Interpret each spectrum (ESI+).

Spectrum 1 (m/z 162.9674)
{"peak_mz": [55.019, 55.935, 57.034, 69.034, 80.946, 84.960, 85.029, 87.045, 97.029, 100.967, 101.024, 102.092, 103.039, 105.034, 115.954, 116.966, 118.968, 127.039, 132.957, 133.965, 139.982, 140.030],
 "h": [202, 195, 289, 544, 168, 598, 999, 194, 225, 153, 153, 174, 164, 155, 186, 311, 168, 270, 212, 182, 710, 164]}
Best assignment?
Likely inorganic or metal-containing ion. A better scan would help confirm this. Observed at 0.2 min.

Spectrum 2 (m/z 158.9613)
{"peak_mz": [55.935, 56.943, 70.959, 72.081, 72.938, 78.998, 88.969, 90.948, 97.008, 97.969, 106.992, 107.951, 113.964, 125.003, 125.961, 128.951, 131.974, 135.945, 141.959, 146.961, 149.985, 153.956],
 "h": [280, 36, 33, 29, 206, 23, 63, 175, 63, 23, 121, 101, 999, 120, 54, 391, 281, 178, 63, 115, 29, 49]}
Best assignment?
Likely inorganic or metal-containing ion. Observed at 0.2 min.

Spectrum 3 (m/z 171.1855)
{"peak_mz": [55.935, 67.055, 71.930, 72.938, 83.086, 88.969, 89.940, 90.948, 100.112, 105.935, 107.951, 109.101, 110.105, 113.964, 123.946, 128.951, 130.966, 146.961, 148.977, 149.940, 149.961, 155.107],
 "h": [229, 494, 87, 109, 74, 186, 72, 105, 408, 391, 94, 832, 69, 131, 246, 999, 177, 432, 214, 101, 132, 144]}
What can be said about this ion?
Likely inorganic or metal-containing ion. Observed at 0.2 min.

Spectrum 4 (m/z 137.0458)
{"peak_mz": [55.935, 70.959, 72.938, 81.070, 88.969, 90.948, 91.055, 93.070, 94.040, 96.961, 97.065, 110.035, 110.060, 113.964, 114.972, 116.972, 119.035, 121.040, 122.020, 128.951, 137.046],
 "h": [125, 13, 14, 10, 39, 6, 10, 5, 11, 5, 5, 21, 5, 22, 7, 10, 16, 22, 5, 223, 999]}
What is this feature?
The ion is C5H5N4O+. A better scan would help confirm this. Observed at 0.3 min.

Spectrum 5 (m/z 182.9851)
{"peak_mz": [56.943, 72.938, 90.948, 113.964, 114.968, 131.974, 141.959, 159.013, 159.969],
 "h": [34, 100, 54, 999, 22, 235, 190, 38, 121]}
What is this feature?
Likely inorganic or metal-containing ion. Observed at 0.3 min.

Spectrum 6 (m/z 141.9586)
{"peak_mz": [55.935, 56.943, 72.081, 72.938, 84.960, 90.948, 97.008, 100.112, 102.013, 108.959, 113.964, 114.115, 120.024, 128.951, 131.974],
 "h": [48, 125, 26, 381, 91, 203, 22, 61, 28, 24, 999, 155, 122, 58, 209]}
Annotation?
Likely inorganic or metal-containing ion. Observed at 0.3 min.

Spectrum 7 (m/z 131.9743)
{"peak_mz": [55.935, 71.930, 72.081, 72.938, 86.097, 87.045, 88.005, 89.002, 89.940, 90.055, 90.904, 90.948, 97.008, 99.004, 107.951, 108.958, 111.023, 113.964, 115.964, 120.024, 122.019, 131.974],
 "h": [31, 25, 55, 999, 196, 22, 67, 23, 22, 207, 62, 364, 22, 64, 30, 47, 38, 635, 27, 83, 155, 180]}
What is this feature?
Reads as iron adduct ion (FeC2H6NO2+). Observed at 0.3 min.

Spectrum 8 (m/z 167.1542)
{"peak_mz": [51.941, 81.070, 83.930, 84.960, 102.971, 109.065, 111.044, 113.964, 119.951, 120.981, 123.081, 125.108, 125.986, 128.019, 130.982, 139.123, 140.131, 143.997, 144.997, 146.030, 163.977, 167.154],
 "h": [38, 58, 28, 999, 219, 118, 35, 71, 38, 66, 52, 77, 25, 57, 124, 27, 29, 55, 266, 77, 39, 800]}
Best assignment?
Tentative composition C10H19N2+. This spectrum alone may not be enough to confirm it. Much of the strong signal is not assigned to this ion. Observed at 0.3 min.

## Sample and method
MS platform: Q Exactive
Study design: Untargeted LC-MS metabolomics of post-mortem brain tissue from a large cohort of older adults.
Run type: blank
Project: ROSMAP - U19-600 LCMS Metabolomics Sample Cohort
